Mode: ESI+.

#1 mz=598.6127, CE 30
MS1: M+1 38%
strong (>30%): 57.0342 [C3H5O+] 57.0706 [C4H9+] 71.0862 [C5H11+] 75.0447 [C3H7O2+]
medium (5-30%): 59.0499 [C3H7O+] 83.0863 [C6H11+] 85.1017 [C6H13+] 91.0392 [C3H7O3+] 97.0348 97.1017 [C7H13+]
Assignment: Best ion formula, uncertain: C38H80NO3+. Estimated probability 0.66. RT 16.4 min.
Possible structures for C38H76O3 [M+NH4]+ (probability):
2-Octadecoxyethyl octadecanoate, CCCCCCCCCCCCCCCCCCOCCOC(=O)CCCCCCCCCCCCCCCCC 0.09
2-hydroxyicosyl 16-methylheptadecanoate, CCCCCCCCCCCCCCCCCCC(O)COC(=O)CCCCCCCCCCCCCCC(C)C 0.04
something else 0.87

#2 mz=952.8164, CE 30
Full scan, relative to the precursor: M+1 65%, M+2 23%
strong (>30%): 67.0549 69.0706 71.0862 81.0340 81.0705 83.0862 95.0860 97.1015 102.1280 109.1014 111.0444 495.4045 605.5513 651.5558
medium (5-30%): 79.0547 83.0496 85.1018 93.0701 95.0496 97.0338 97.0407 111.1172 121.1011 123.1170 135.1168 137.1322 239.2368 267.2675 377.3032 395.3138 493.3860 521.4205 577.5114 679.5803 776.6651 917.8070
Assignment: Small ions: 135.1168 C10H15+, 123.1170 C9H15+, 121.1011 C9H13+, 111.1172 C8H15+, 111.0444 C6H7O2+, 109.1014 C8H13+, 102.1280 C6H16N+, 97.1015 C7H13+, 95.0860 C7H11+, 95.0496 C6H7O+, 93.0701 C7H9+, 85.1018 C6H13+, 83.0496 C5H7O+, 81.0705 C6H9+, 81.0340 C5H5O+, 79.0547 C6H7+. RT 16.5 min.

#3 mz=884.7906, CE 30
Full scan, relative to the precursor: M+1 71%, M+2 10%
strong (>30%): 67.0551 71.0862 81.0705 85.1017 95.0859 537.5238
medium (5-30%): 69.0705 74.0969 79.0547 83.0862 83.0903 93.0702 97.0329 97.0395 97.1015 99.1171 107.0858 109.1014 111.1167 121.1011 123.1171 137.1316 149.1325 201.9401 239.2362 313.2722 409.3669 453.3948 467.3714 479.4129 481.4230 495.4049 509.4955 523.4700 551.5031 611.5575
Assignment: Small ions: 149.1325 C11H17+, 123.1171 C9H15+, 121.1011 C9H13+, 111.1167 C8H15+, 109.1014 C8H13+, 107.0858 C8H11+, 99.1171 C7H15+, 97.1015 C7H13+, 97.0395 C4H5N2O+, 95.0859 C7H11+, 93.0702 C7H9+, 85.1017 C6H13+, 83.0862 C6H11+, 81.0705 C6H9+, 79.0547 C6H7+, 74.0969 C4H12N+, 69.0705 C5H9+. RT 16.5 min.

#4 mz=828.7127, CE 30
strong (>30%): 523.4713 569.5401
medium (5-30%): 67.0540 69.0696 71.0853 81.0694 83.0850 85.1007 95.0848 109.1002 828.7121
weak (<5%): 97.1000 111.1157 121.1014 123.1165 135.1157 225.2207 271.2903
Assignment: The ion is C51H96NaO6+. The selected precursor is its M+1 isotope peak. The spectrum may be mixed. RT 16.5 min.

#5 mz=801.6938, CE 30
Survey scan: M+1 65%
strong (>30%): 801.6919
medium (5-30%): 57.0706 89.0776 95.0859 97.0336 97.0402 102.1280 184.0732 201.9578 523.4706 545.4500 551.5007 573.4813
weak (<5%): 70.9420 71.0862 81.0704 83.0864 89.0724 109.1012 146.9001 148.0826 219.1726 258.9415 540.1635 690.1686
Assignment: Small ions: 109.1012 C8H13+, 102.1280 C6H16N+, 97.0402 C4H5N2O+, 95.0859 C7H11+, 81.0704 C6H9+. RT 16.5 min.

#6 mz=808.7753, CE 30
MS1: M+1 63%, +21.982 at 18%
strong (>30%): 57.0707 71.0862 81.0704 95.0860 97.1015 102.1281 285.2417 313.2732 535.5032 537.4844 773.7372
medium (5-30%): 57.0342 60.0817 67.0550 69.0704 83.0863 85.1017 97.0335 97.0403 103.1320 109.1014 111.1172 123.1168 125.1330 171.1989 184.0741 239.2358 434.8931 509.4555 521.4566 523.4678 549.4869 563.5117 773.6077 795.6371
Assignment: Best ion formula, uncertain: C51H102NO5+. RT 16.5 min.

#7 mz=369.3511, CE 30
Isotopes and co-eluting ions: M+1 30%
strong (>30%): 147.1166 [C11H15+] 161.1322 [C12H17+] 369.3508 [C27H45+ precursor]
medium (5-30%): 57.0707 [C4H9+] 69.0706 [C5H9+] 71.0862 [C5H11+] 81.0704 [C6H9+] 83.0861 [C6H11+] 93.0704 [C7H9+] 95.0859 [C7H11+] 97.1015 [C7H13+] 105.0703 [C8H9+] 107.0858 [C8H11+] 109.1014 [C8H13+] 111.1170 [C8H15+] 119.0857 [C9H11+] 121.1013 [C9H13+] 123.1170 [C9H15+] 133.1009 [C10H13+] 135.1167 [C10H15+] 149.1323 [C11H17+] 163.1477 [C12H19+] 175.1478 [C13H19+ (C14H26 lost)] 189.1632 201.1637 [C15H21+ (C12H24 lost)] 203.1792 [C15H23+ (C12H22 lost)] 215.1795 [C16H23+ (C11H22 lost)] 229.1945 243.2102 257.2260 259.2419 [C19H31+ (C8H14 lost)] 287.2728
weak (<5%): 67.0549 [C5H7+] 137.1324 [C10H17+] 217.1945 233.2262 [C17H29+ (C10H16 lost)]
Assignment: Tentatively 5-beta-cholestan-3-beta,6-beta-diol, CC(C)CCCC(C)C1CCC2C3CC(O)C4CC(O)CCC4(C)C3CCC12C or a related isomer (C27H48O2, [M+H-2H2O]+). Likely class: Steroids and steroid derivatives. Estimated probability 0.68. RT 16.5 min.
Possible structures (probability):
Cholesterol, CC(C)CCCC(C)C1CCC2C3CC=C4CC(O)CCC4(C)C3CCC12C as [M+H-H2O]+ 0.30
5-beta-cholestan-3-beta,6-beta-diol, CC(C)CCCC(C)C1CCC2C3CC(O)C4CC(O)CCC4(C)C3CCC12C as [M+H-2H2O]+ 0.05
something else 0.65

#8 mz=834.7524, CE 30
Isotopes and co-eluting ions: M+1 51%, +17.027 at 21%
strong (>30%): 834.7520 [C52H100NO6+ precursor]
medium (5-30%): 69.0706 [C5H9+] 71.0861 [C5H11+] 81.0705 [C6H9+] 95.0859 [C7H11+] 339.2888 570.5460 [C35H72NO4+] 592.5283 799.7547
weak (<5%): 67.0550 [C5H7+] 83.0861 [C6H11+] 85.1017 [C6H13+] 93.0706 [C7H9+] 97.0369 97.1015 [C7H13+] 107.0861 [C8H11+] 109.1014 [C8H13+] 111.1169 [C8H15+] 121.1013 [C9H13+] 123.1170 [C9H15+] 135.1171 [C10H15+] 137.1323 [C10H17+] 184.0731 225.2210 [C15H29O+] 311.2590 [C19H35O3+] 313.2751 [C19H37O3+] 523.4736 [C33H63O4+] 535.5039 537.4884 [C34H65O4+] 545.4542 549.4886 [C35H65O4+] 561.4846 563.5062 [C36H67O4+] 575.5056 [C37H67O4+] 577.5195 [C37H69O4+] 589.5156
Assignment: The ion is C52H100NO6+. Likely class: Glycerolipids. Estimated probability 0.97. RT 16.5 min.

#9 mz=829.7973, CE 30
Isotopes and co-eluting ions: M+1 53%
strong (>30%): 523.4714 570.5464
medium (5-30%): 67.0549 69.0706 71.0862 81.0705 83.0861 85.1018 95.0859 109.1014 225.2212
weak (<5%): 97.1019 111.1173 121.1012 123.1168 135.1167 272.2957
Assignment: Small ions: 109.1014 C8H13+, 95.0859 C7H11+, 85.1018 C6H13+, 83.0861 C6H11+, 81.0705 C6H9+. RT 16.5 min.

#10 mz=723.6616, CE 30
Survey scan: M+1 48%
strong (>30%): 147.1167 [C11H15+] 369.3508
medium (5-30%): 57.0705 [C4H9+] 69.0704 [C5H9+] 71.0861 [C5H11+] 81.0704 [C6H9+] 83.0860 [C6H11+] 93.0701 [C7H9+] 95.0860 [C7H11+] 97.0352 97.1014 [C7H13+] 105.0701 [C8H9+] 107.0858 [C8H11+] 109.1014 [C8H13+] 119.0854 [C9H11+] 121.1014 [C9H13+] 123.1167 [C9H15+] 133.1010 [C10H13+] 135.1166 [C10H15+] 149.1317 159.1164 [C12H15+] 161.1322 [C12H17+] 175.1479 [C13H19+] 189.1634 [C14H21+] 203.1788 215.1784 217.1942 229.1948 [C17H25+] 233.2263 [C17H29+] 243.2101 259.2420 [C19H31+] 287.2729 367.3349
weak (<5%): 85.1017 [C6H13+] 111.1169 [C8H15+] 257.2254
Assignment: Best ion formula, uncertain: C49H87O3+. Estimated probability 0.52. RT 16.5 min.

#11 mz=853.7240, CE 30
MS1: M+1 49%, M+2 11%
strong (>30%): 853.7233 [C53H98NaO6+ precursor]
medium (5-30%): 97.0382
weak (<5%): 67.0549 [C5H7+] 69.0706 [C5H9+] 71.0862 [C5H11+] 74.0970 81.0706 [C6H9+] 83.0860 [C6H11+] 85.1020 [C6H13+] 94.8596 95.0861 [C7H11+] 97.1017 [C7H13+] 102.9313 109.1012 [C8H13+] 121.1014 [C9H13+] 122.8864 135.1173 [C10H15+] 369.0792 493.8857 549.4880 571.4670 575.5024 [C35H68NaO4+] 577.5194 597.4854 [C37H66NaO4+] 599.5058 [C39H67O4+] 603.5368 [C39H71O4+] 625.5153
Assignment: The ion is C53H98NaO6+. Likely class: Glycerolipids. This ion alone may not settle the call. Estimated probability 0.96. RT 16.5 min.

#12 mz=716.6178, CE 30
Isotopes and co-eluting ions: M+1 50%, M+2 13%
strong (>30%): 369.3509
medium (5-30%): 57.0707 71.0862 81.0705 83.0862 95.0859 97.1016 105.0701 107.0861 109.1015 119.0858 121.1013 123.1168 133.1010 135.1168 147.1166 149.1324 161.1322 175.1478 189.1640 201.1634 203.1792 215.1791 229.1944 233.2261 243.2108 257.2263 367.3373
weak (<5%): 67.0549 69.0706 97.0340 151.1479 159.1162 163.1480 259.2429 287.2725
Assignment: Small ions: 149.1324 C11H17+, 135.1168 C10H15+, 123.1168 C9H15+, 121.1013 C9H13+, 119.0858 C9H11+, 109.1015 C8H13+, 107.0861 C8H11+, 105.0701 C8H9+, 97.1016 C7H13+, 95.0859 C7H11+, 83.0862 C6H11+, 81.0705 C6H9+. RT 16.6 min.

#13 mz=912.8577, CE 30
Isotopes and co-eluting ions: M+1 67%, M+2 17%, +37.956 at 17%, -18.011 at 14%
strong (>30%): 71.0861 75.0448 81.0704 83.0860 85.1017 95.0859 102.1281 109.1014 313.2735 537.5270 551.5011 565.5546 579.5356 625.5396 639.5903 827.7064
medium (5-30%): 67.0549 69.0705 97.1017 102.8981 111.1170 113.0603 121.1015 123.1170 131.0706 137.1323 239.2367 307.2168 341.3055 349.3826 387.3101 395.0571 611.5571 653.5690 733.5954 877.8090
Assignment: Small ions: 137.1323 C10H17+, 131.0706 C6H11O3+, 123.1170 C9H15+, 121.1015 C9H13+, 113.0603 C6H9O2+, 111.1170 C8H15+, 109.1014 C8H13+, 102.1281 C6H16N+, 97.1017 C7H13+, 95.0859 C7H11+, 85.1017 C6H13+, 83.0860 C6H11+, 81.0704 C6H9+, 71.0861 C5H11+, 69.0705 C5H9+. RT 16.6 min.

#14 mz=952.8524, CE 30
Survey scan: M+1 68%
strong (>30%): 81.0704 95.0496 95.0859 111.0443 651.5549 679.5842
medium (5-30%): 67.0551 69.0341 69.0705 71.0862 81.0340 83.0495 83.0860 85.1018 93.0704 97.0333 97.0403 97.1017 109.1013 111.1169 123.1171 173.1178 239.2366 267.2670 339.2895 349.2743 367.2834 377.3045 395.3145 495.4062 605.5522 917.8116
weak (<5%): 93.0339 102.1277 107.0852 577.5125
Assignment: Small ions: 173.1178 C9H17O3+, 123.1171 C9H15+, 111.1169 C8H15+, 111.0443 C6H7O2+, 109.1013 C8H13+, 97.1017 C7H13+, 97.0403 C4H5N2O+, 95.0859 C7H11+, 95.0496 C6H7O+, 93.0704 C7H9+, 85.1018 C6H13+, 83.0860 C6H11+, 83.0495 C5H7O+, 81.0704 C6H9+, 81.0340 C5H5O+, 71.0862 C5H11+, 69.0705 C5H9+, 69.0341 C4H5O+. RT 16.6 min.

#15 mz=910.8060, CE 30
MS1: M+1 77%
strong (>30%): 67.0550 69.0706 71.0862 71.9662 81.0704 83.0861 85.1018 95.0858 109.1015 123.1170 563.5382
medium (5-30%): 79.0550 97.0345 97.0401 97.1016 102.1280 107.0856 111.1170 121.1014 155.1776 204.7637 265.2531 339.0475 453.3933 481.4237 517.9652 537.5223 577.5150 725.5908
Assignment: Small ions: 123.1170 C9H15+, 121.1014 C9H13+, 111.1170 C8H15+, 109.1015 C8H13+, 107.0856 C8H11+, 102.1280 C6H16N+, 97.1016 C7H13+, 97.0401 C4H5N2O+, 95.0858 C7H11+, 85.1018 C6H13+, 83.0861 C6H11+, 81.0704 C6H9+. RT 16.6 min.

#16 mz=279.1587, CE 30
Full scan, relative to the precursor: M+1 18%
strong (>30%): 149.0231 [C8H5O3+ (C8H18O lost)]
medium (5-30%): 57.0707 [C4H9+]
Assignment: C16H23O4+; most likely C16H22O4 as [M+H]+. No structure assigned. Likely class: Benzene and substituted derivatives. Estimated probability 1.00. RT 16.6 min.
Possible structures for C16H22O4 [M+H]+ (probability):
Dibutyl phthalate, CCCCOC(=O)c1ccccc1C(=O)OCCCC 0.30
Diisobutyl phthalate, CC(C)COC(=O)c1ccccc1C(=O)OCC(C)C 0.11
something else 0.59

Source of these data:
Species: Mus musculus
Instrument: Thermo Q Exactive Plus Orbitrap
Material: Neuro2A cells
Strain: N2A Piezo1 knockout cell line
Method: positive ionization, reversed phase lipidomics
Time: 48 hours after transfection
Sample: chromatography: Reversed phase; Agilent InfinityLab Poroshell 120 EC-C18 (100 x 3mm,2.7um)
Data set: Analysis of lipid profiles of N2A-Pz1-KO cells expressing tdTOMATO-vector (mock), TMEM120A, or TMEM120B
